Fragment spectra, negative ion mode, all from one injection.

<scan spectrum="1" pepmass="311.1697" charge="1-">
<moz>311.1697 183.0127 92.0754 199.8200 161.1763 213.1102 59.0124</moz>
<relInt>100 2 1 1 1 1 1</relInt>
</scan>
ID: Composition C17H27O3S-; not identified further. A better scan would help confirm this. Retention time: 765 s. Energy setting: 24.

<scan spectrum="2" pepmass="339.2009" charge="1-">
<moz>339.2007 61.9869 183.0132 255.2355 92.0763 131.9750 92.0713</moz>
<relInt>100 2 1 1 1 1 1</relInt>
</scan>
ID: Ion formula probably C19H31O3S-. A better scan would help confirm this. Retention time: 756 s. Energy setting: 24.

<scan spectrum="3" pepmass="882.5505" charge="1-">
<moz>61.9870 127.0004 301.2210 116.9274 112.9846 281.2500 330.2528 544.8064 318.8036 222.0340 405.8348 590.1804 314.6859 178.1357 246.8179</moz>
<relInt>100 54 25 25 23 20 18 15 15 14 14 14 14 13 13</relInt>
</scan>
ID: Ion formula probably C45H82NNaO12P-. This ion alone may not settle the call. Retention time: 760 s. Energy setting: 24.

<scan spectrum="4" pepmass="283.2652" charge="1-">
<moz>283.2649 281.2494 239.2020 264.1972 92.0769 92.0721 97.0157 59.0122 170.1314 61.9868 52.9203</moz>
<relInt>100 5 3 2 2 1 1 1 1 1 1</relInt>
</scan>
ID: Composition C18H35O2-; not identified further. Possibly formed in the source. Retention time: 761 s. Energy setting: 24.

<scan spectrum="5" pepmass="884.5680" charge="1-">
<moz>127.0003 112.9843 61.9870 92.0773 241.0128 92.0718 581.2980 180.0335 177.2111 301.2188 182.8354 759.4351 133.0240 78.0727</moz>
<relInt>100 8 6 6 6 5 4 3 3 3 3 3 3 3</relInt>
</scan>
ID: Ion formula probably C45H84NNaO12P-. This ion alone may not settle the call. Retention time: 766 s. Energy setting: 24.

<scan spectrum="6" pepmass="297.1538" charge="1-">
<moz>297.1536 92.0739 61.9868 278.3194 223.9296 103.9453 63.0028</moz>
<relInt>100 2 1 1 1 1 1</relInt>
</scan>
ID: Composition C16H25O3S-; not identified further. A better scan would help confirm this. Retention time: 756 s. Energy setting: 24.

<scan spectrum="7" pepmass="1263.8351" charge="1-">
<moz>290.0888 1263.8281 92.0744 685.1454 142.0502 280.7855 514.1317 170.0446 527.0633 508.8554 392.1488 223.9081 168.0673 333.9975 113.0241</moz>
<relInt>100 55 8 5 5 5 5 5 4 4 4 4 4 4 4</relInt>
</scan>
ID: Tentatively GM3 d20:1/22:0, CCCCCCCCCCCCCCCC=CC(O)C(COC1OC(CO)C(OC2OC(CO)C(O)C(OC3(C(=O)O)CC(O)C(NC(C)=O)C(C(O)C(O)CO)O3)C2O)C(O)C1O)NC(=O)CCCCCCCCCCCCCCCCCCCCC or a related isomer (C65H120N2O21, [M-H]-). Class: Sphingolipids. Retention time: 754 s. Energy setting: 24.
Chance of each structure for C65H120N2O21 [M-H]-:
- GM3 d18:1/24:0, CCCCCCCCCCCCCC=CC(O)C(COC1OC(CO)C(OC2OC(CO)C(O)C(OC3(C(=O)O)CC(O)C(NC(C)=O)C(C(O)C(O)CO)O3)C2O)C(O)C1O)NC(=O)CCCCCCCCCCCCCCCCCCCCCCC: 0.11
- GM3 d20:1/22:0, CCCCCCCCCCCCCCCC=CC(O)C(COC1OC(CO)C(OC2OC(CO)C(O)C(OC3(C(=O)O)CC(O)C(NC(C)=O)C(C(O)C(O)CO)O3)C2O)C(O)C1O)NC(=O)CCCCCCCCCCCCCCCCCCCCC: 0.09
- not listed: 0.80

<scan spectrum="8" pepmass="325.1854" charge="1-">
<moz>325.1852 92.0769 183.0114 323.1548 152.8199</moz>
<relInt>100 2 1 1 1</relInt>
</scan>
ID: Composition C18H29O3S-; not identified further. A better scan would help confirm this. Retention time: 763 s. Energy setting: 24.

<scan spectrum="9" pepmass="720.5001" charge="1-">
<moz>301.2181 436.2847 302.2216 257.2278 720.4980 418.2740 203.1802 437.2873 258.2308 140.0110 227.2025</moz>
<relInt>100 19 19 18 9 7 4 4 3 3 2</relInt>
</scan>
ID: Tentatively the lipid PE O-36:6 (C41H72NO7P, [M-H]-). Retention time: 760 s. Energy setting: 24.

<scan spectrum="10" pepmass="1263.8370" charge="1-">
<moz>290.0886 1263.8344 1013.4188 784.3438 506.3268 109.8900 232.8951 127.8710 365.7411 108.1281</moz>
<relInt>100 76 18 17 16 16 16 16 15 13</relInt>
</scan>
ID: Ion formula probably C65H119N2O21-. Retention time: 766 s. Energy setting: 24.
Chance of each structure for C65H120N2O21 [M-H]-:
- GM3 d18:1/24:0, CCCCCCCCCCCCCC=CC(O)C(COC1OC(CO)C(OC2OC(CO)C(O)C(OC3(C(=O)O)CC(O)C(NC(C)=O)C(C(O)C(O)CO)O3)C2O)C(O)C1O)NC(=O)CCCCCCCCCCCCCCCCCCCCCCC: 0.22
- GM3 d20:1/22:0, CCCCCCCCCCCCCCCC=CC(O)C(COC1OC(CO)C(OC2OC(CO)C(O)C(OC3(C(=O)O)CC(O)C(NC(C)=O)C(C(O)C(O)CO)O3)C2O)C(O)C1O)NC(=O)CCCCCCCCCCCCCCCCCCCCC: 0.08
- GM3 d18:0/24:1, CCCCCCCCC=CCCCCCCCCCCCCCC(=O)NC(COC1OC(CO)C(OC2OC(CO)C(O)C(OC3(C(=O)O)CC(O)C(NC(C)=O)C(C(O)C(O)CO)O3)C2O)C(O)C1O)C(O)CCCCCCCCCCCCCCC: 0.04
- not listed: 0.66

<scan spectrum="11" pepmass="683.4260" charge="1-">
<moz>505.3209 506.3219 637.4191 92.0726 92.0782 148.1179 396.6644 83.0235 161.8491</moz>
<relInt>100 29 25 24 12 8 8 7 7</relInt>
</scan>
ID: Precursor loses CH2O2 to 637.4191. Ranked ion formulas (unconfirmed): C34H59N4O10- (score 0.13, explains 51%). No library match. Retention time: 763 s. Energy setting: 24.

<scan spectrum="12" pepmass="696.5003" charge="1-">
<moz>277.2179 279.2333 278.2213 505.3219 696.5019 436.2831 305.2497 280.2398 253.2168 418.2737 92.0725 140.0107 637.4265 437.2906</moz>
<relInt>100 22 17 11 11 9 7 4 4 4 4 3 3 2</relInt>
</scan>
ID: C39H71NO7P-; most likely C39H72NO7P as [M-H]-. No structure assigned. Class: Glycerophospholipids. Retention time: 765 s. Energy setting: 24.

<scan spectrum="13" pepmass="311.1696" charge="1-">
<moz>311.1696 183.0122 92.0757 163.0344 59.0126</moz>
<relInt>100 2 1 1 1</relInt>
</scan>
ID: Composition C17H27O3S-; not identified further. A better scan would help confirm this. Retention time: 755 s. Energy setting: 24.

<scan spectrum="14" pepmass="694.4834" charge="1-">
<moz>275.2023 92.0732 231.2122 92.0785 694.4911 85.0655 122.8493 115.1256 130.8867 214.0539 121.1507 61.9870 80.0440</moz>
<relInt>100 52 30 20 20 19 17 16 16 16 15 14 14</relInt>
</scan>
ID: Composition C39H69NO7P-; not identified further. A better scan would help confirm this. Retention time: 754 s. Energy setting: 24.

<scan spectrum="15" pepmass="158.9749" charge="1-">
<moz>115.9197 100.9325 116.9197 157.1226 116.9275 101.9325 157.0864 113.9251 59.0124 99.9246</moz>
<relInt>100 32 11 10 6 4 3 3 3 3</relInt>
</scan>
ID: Likely inorganic or metal-containing ion. Retention time: 764 s. Energy setting: 24.

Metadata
Organism: Homo sapiens
Instrument: Thermo Q Exactive Orbitrap
Material: cultured cells
Genotype: IFITM3 overexpression
Strain: THP1
This injection: chromatography: Reversed phase; ACQUITY UPLC HSS T3 (150 x 2.1mm,1.8um); group: THP1 Oe-IFITM3
Title: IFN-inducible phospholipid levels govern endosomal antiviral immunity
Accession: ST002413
